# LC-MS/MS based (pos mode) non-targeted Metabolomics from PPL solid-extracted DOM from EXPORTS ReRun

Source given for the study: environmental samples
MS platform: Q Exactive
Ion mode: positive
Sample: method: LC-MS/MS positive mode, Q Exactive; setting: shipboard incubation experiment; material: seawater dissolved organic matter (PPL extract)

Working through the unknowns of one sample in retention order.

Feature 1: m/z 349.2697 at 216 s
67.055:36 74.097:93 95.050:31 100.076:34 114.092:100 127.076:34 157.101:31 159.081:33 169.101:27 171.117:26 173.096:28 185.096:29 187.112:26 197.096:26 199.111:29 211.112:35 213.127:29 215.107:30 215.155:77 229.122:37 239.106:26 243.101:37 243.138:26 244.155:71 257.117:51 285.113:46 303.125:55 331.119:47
Low-mass fragments fit 127.076 C7H11O2+, 114.092 C6H12NO+, 100.076 C5H10NO+, 95.050 C6H7O+, 74.097 C4H12N+, 67.055 C5H7+.

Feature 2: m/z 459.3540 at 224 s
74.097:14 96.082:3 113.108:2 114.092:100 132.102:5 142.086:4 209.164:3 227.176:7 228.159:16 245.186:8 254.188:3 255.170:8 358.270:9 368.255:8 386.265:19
Low-mass fragments fit 114.092 C6H12NO+, 74.097 C4H12N+. Tentative formulas, best first: C23H47N4O5+ 0.25.

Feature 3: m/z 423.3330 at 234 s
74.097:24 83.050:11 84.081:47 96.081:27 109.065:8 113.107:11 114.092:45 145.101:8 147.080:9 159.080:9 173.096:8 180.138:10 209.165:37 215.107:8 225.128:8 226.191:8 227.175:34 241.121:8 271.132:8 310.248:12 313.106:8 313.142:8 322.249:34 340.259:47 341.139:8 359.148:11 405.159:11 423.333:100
Low-mass fragments fit 173.096 C12H13O+, 147.080 C10H11O+, 145.101 C11H13+, 114.092 C6H12NO+, 113.107 C6H13N2+, 109.065 C7H9O+, 96.081 C6H10N+, 84.081 C5H10N+, 83.050 C5H7O+. Often a marker: 84.081 (lysine or pipecolate immonium); isomers are possible.

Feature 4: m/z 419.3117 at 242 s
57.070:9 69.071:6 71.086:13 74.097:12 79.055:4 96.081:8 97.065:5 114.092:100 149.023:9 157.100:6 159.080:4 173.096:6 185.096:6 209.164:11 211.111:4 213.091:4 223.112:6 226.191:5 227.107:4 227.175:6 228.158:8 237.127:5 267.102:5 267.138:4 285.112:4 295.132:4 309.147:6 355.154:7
Ion formula probably C21H43N2O6+. Confidence 0.54.
Peak assignments: 227.107 C15H15O2+ | 223.112 C16H15O+ | 213.091 C14H13O2+ | 209.164 C12H21N2O+ | 185.096 C13H13O+ | 173.096 C12H13O+ | 159.080 C11H11O+ | 149.023 C8H5O3+ | 114.092 C6H12NO+ | 97.065 C6H9O+ | 96.081 C6H10N+ | 79.055 C6H7+ | 74.097 C4H12N+ | 71.086 C5H11+ | 69.071 C5H9+ | 57.070 C4H9+

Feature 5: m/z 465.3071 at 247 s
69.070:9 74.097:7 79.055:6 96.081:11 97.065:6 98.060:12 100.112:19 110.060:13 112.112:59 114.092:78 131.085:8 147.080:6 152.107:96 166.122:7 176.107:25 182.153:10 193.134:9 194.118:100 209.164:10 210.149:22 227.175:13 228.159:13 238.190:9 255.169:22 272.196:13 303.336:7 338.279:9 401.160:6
Low-mass fragments fit 152.107 C9H14NO+, 114.092 C6H12NO+, 112.112 C7H14N+, 110.060 C6H8NO+, 100.112 C6H14N+, 98.060 C5H8NO+, 97.065 C6H9O+, 96.081 C6H10N+, 79.055 C6H7+, 74.097 C4H12N+, 69.070 C5H9+.

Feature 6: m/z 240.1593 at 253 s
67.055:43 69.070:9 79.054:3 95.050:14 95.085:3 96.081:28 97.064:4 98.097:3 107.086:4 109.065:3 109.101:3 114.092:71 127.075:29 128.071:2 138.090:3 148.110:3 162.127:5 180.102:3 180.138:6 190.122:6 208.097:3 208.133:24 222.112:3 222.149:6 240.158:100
Losses from the precursor: CH4O to 208.133. Low-mass fragments fit 127.075 C7H11O2+, 114.092 C6H12NO+, 96.081 C6H10N+, 95.050 C6H7O+, 69.070 C5H9+.

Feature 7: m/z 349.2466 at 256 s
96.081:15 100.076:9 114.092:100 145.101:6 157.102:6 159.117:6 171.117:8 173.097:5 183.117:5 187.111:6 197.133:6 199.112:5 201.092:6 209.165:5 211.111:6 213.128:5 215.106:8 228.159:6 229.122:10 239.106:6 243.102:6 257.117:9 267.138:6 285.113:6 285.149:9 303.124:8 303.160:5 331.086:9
Low-mass fragments fit 145.101 C11H13+, 114.092 C6H12NO+, 100.076 C5H10NO+, 96.081 C6H10N+.

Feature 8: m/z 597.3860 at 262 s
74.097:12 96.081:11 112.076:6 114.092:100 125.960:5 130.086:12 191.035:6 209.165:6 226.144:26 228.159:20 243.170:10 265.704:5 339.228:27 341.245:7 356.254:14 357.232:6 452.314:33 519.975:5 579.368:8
Low-mass fragments fit 130.086 C6H12NO2+, 114.092 C6H12NO+, 112.076 C6H10NO+, 96.081 C6H10N+.

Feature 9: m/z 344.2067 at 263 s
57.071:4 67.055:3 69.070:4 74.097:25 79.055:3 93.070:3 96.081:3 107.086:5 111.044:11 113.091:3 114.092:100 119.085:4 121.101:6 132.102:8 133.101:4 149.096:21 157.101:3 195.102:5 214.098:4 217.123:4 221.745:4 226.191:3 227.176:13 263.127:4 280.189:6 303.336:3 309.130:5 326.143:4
Tentative formulas, best first: C17H30NO6+ 0.68. Under C17H30NO6+: main product ions: 195.102 C11H15O3+, 149.096 C10H13O+, 133.101 C10H13+, 121.101 C9H13+, 111.044 C6H7O2+, 107.086 C8H11+, 69.070 C5H9+, 57.071 C4H9+.

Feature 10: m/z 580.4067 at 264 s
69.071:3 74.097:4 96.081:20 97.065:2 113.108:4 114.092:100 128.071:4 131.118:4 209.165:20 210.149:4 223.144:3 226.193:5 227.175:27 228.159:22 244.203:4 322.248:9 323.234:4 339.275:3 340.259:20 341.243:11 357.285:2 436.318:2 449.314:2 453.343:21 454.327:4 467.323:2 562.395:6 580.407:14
Ion formula probably C30H54N5O6+. Another ion of the same compound would help confirm this. Confidence 0.70.
Peak assignments: 580.407 precursor | 454.327 C24H44N3O5+ | 453.343 C24H45N4O4+ | 244.203 C12H26N3O2+ | 228.159 C12H22NO3+ | 227.175 C12H23N2O2+ | 226.193 C12H24N3O+ | 209.165 C12H21N2O+ | 128.071 C6H10NO2+ | 114.092 C6H12NO+ | 96.081 C6H10N+

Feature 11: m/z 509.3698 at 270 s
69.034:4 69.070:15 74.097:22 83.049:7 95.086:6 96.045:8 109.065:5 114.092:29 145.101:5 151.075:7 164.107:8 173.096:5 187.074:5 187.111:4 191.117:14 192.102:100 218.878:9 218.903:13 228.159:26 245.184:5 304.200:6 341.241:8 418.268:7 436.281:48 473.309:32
Ion formula probably C27H49N4O5+. Another ion of the same compound would help confirm this. Confidence 0.67.
Peak assignments: 436.281 C23H38N3O5+ loss of C4H11N | 192.102 C11H14NO2+ | 173.096 C12H13O+ | 164.107 C10H14NO+ | 145.101 C11H13+ | 114.092 C6H12NO+ | 109.065 C7H9O+ | 96.045 C5H6NO+ | 95.086 C7H11+ | 83.049 C5H7O+ | 74.097 C4H12N+ | 69.070 C5H9+ | 69.034 C4H5O+

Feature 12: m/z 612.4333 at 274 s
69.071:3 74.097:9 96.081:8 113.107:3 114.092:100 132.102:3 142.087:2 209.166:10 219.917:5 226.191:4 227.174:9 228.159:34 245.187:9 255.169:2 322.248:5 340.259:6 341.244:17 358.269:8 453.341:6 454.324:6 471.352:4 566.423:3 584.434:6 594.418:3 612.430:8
C31H58N5O7+; most likely C31H57N5O7 as [M+H]+. No structure assigned. This scan alone may not settle the call. Confidence 0.85.
Peak assignments: 612.430 precursor | 454.324 C19H44N5O7+ | 341.244 C18H33N2O4+ | 245.187 C12H25N2O3+ | 228.159 C12H22NO3+ | 209.166 C12H21N2O+ | 114.092 C6H12NO+ | 96.081 C6H10N+ | 74.097 C4H12N+

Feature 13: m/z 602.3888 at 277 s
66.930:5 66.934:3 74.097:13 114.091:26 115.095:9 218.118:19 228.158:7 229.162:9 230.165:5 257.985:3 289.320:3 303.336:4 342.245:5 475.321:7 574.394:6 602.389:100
Losses from the precursor: CO to 574.394. Low-mass fragments fit 114.091 C6H12NO+, 74.097 C4H12N+.

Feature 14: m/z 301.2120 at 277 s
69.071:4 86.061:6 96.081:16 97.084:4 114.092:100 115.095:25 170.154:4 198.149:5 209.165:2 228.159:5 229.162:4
C15H29N2O4+; most likely C15H28N2O4 as [M+H]+. No structure assigned. Confidence 0.83.
Peak assignments: 198.149 C11H20NO2+ | 170.154 C10H20NO+ | 114.092 C6H12NO+ | 96.081 C6H10N+ | 86.061 C4H8NO+

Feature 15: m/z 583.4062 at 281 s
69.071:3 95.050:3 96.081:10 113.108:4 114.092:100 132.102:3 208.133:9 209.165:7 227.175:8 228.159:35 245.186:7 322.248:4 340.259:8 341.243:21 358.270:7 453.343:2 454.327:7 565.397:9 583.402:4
C30H55N4O7+; most likely C30H54N4O7 as [M+H]+. No structure assigned. Confidence 0.79.
Peak assignments: 583.402 precursor | 565.397 C30H53N4O6+ loss of H2O | 454.327 C24H44N3O5+ | 358.270 C18H36N3O4+ | 341.243 C18H33N2O4+ | 340.259 C18H34N3O3+ | 245.186 C12H25N2O3+ | 228.159 C12H22NO3+ | 227.175 C12H23N2O2+ | 209.165 C12H21N2O+ | 208.133 C12H18NO2+ | 114.092 C6H12NO+ | 113.108 C6H13N2+ | 96.081 C6H10N+

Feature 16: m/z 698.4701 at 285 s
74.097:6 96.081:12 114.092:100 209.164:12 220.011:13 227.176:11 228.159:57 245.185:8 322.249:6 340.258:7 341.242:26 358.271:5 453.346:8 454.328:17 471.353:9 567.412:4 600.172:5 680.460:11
Losses from the precursor: H2O to 680.460. Low-mass fragments fit 114.092 C6H12NO+, 96.081 C6H10N+, 74.097 C4H12N+.

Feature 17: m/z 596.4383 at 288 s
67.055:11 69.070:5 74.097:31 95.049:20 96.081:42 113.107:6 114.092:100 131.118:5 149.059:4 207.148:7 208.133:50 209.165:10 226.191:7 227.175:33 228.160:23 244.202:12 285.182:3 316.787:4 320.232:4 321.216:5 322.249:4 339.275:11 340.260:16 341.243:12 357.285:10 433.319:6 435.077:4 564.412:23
Low-mass fragments fit 131.118 C6H15N2O+, 114.092 C6H12NO+, 113.107 C6H13N2+, 96.081 C6H10N+, 95.049 C6H7O+, 74.097 C4H12N+, 67.055 C5H7+.

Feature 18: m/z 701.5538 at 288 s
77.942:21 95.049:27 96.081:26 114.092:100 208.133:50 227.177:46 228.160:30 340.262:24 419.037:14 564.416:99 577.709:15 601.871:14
Low-mass fragments fit 114.092 C6H12NO+, 96.081 C6H10N+, 95.049 C6H7O+.

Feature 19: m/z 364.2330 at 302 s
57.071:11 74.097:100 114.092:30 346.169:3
Low-mass fragments fit 114.092 C6H12NO+, 74.097 C4H12N+. Tentative formulas, best first: C17H34NO7+ 0.76.
